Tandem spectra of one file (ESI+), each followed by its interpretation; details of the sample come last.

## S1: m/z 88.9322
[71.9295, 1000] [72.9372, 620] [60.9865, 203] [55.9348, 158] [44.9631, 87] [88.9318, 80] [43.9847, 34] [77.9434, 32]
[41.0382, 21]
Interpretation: Reads as inorganic or metal-containing ion. (p = 0.80).

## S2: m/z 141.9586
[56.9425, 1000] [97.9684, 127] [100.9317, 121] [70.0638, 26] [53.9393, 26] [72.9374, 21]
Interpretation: Reads as inorganic or metal-containing ion. (p = 0.80).

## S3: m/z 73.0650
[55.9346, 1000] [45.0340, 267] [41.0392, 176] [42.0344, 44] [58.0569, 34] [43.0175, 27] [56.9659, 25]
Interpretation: C4H9O+; most likely C4H8O as [M+H]+. No structure assigned.

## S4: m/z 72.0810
[57.0578, 1000] [56.0500, 869][C3H6N+ (loss of CH4)] [42.0345, 853][C2H4N+ (loss of C2H6)] [55.0550, 625][C4H7+ (loss of NH3)] [41.0393, 216][C3H5+ (loss of CH5N)] [72.0802, 164][C4H10N+ (precursor)] [44.0496, 163][C2H6N+ (loss of C2H4)] [55.9355, 144]
[55.9581, 89] [70.0662, 55] [55.0174, 50]
Interpretation: C4H10N+; most likely C4H9N as [M+H]+. No structure assigned. (p = 0.97).

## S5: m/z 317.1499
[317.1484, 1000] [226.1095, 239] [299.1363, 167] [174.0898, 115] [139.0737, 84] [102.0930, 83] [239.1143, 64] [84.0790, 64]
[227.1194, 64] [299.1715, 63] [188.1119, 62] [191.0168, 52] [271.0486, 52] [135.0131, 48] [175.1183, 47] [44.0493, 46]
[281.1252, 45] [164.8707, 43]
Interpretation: C17H21N2O4+; most likely C17H20N2O4 as [M+H]+. No structure assigned.

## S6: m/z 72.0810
[55.0541, 1000][C4H7+ (loss of NH3)] [42.0341, 732][C2H4N+ (loss of C2H6)] [57.0574, 679] [56.0492, 417][C3H6N+ (loss of CH4)] [72.0810, 263][C4H10N+ (precursor)] [55.9573, 145] [44.0498, 143][C2H6N+ (loss of C2H4)] [55.9343, 108]
[43.0174, 66] [53.0383, 46]
Interpretation: C4H10N+; most likely C4H9N as [M+H]+. No structure assigned. (p = 0.97).

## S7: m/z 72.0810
[57.0578, 1000] [55.0550, 438][C4H7+ (loss of NH3)] [56.0496, 385][C3H6N+ (loss of CH4)] [42.0337, 324][C2H4N+ (loss of C2H6)] [44.0495, 208][C2H6N+ (loss of C2H4)] [72.0805, 125][C4H10N+ (precursor)] [55.9346, 81] [55.9554, 69]
[41.0381, 45][C3H5+ (loss of CH5N)] [41.0247, 42] [40.3961, 21]
Interpretation: C4H10N+; most likely C4H9N as [M+H]+. No structure assigned. (p = 0.97).

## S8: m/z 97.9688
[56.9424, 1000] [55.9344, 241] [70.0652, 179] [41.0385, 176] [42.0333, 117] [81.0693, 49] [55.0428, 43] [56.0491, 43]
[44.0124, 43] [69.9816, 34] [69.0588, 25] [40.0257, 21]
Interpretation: Reads as inorganic or metal-containing ion. (p = 0.80).

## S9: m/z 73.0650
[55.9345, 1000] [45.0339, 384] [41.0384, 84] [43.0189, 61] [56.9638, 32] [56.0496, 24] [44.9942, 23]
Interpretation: C4H9O+; most likely C4H8O as [M+H]+. No structure assigned.

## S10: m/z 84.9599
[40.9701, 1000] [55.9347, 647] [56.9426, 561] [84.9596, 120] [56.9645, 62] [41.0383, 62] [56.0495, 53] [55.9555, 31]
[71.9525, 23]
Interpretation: Reads as inorganic or metal-containing ion. (p = 0.80).

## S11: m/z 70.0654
[70.0651, 1000][C4H8N+ (precursor)] [43.0547, 135][C3H7+ (loss of HCN)] [41.0391, 117][C3H5+ (loss of CH3N)] [55.9349, 80] [42.0350, 59] [55.0425, 51] [68.0490, 39] [53.0388, 23][C4H5+ (loss of NH3)]
[44.0508, 8]
Interpretation: C4H8N+; most likely C4H7N as [M+H]+. No structure assigned. (p = 0.85).

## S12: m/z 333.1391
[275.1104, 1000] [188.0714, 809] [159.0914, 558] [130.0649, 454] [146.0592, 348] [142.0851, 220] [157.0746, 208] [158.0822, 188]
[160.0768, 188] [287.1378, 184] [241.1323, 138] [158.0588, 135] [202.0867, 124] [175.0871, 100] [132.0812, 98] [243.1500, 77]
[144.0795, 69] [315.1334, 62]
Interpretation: Probably not a sample metabolite as such: calcium adduct ion, CaC15H23N3O3+. (p = 0.54).

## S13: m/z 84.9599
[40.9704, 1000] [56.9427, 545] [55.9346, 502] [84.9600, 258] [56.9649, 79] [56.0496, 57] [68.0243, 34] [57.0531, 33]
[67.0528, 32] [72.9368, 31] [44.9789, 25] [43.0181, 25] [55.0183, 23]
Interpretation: Reads as inorganic or metal-containing ion. (p = 0.80).

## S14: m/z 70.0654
[70.0656, 1000][C4H8N+ (precursor)] [68.0495, 118] [43.0550, 109][C3H7+ (loss of HCN)] [53.0396, 50] [44.0492, 44][C2H6N+ (loss of C2H2)] [41.0378, 36][C3H5+ (loss of CH3N)] [42.0350, 18]
Interpretation: C4H8N+; most likely C4H7N as [M+H]+. No structure assigned. (p = 0.88).

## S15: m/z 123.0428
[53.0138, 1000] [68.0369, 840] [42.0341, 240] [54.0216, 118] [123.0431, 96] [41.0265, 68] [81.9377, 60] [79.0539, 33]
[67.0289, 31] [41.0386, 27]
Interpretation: Small ions: 53.0138 C2HN2+, 42.0341 C2H4N+.

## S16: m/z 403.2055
[175.1424, 1000] [386.2001, 650][C14H26N8O5+•] [352.1478, 240][C14H20N6O5+•] [272.1599, 217] [229.1172, 214][C10H17N2O4+] [369.1740, 210][C14H23N7O5+•] [87.0755, 197] [70.0844, 188]
[158.1156, 183] [112.1088, 144] [368.1896, 137][C14H24N8O4+•] [184.0949, 121][C7H12N4O2+•] [282.1429, 120][C11H18N6O3+•] [212.0904, 111][C8H12N4O3+•] [255.1327, 100] [88.0596, 92]
[335.1224, 81] [310.1364, 81]
Interpretation: C14H27N8O6+; most likely C14H26N8O6 as [M+H]+. No structure assigned. Class: Polypeptides. A better scan would help confirm this. (p = 0.86).
Structure candidates for C14H26N8O6 [M+H]+, most likely first: Asn-Asn-Arg, NC(=O)CC(N)C(=O)NC(CC(N)=O)C(=O)NC(CCCN=C(N)N)C(=O)O, p=0.47 | something else, p=0.53

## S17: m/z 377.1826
[58.0657, 1000][C3H8N+] [110.0605, 506][C6H8NO+] [127.0860, 467][C6H11N2O+] [167.0821, 441][C8H11N2O2+] [257.0918, 427][C14H13N2O3+] [263.1394, 427][C14H19N2O3+] [120.0805, 362][C8H10N+] [360.1545, 361][C18H22N3O5+ (loss of NH3)]
[314.1495, 353][C17H20N3O3+ (loss of CH5NO2)] [184.1083, 329][C8H14N3O2+] [138.0552, 302][C7H8NO2+] [213.0865, 275][C9H13N2O4+] [212.1019, 216][C9H14N3O3+] [155.0808, 182][C7H11N2O2+] [166.0856, 174][C9H12NO2+] [223.1070, 161][C11H15N2O3+]
[195.0767, 135][C9H11N2O3+] [377.1835, 123][C18H25N4O5+ (precursor)]
Interpretation: C18H25N4O5+; most likely C18H24N4O5 as [M+H]+. No structure assigned. (p = 0.86).

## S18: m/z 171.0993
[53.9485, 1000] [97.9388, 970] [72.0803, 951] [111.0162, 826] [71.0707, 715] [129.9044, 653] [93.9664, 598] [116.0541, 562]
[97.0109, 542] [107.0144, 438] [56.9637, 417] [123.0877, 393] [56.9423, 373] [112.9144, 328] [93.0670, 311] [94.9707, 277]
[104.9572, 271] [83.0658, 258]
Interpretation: Not annotated.

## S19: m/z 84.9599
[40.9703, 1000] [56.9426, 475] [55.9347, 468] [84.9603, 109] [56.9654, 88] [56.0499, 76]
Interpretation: Reads as inorganic or metal-containing ion. (p = 0.80).

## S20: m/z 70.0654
[70.0651, 1000][C4H8N+ (precursor)] [43.0547, 411][C3H7+ (loss of HCN)] [41.0384, 132][C3H5+ (loss of CH3N)] [68.0497, 130] [42.0333, 93][C2H4N+ (loss of C2H4)] [43.0376, 73] [40.0268, 60] [43.9551, 49]
[44.0492, 45][C2H6N+ (loss of C2H2)] [55.0424, 20]
Interpretation: C4H8N+; most likely C4H7N as [M+H]+. No structure assigned. (p = 0.86).

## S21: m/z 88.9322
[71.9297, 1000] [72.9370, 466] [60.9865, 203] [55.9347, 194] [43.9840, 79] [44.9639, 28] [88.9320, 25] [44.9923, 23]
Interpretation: Reads as inorganic or metal-containing ion. (p = 0.80).

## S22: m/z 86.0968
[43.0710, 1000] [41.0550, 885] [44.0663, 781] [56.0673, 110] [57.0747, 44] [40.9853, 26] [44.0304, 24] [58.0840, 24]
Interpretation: Tentative composition C5H12N+. A better scan would help confirm this. Some main peaks are unassigned, so the spectrum may be mixed.

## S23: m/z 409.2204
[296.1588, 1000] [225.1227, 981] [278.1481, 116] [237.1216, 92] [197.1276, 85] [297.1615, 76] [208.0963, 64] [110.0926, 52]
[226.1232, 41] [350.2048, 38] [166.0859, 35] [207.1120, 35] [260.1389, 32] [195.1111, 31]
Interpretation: Unknown.

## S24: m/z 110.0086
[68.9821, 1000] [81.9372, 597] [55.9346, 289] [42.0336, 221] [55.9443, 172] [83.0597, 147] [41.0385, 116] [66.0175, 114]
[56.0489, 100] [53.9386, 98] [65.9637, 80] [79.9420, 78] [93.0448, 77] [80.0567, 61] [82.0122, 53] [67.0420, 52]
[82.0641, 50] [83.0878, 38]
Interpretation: Reads as inorganic or metal-containing ion. (p = 0.80).

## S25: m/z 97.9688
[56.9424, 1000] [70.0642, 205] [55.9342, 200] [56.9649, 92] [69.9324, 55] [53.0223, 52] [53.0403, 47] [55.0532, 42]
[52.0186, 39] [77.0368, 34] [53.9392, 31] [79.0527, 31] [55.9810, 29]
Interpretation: Reads as inorganic or metal-containing ion. (p = 0.80).

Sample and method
Source: Homo sapiens
Acquired on: 6545 Q-TOF LC/MS
Dose: 25 uL injection
Dataset: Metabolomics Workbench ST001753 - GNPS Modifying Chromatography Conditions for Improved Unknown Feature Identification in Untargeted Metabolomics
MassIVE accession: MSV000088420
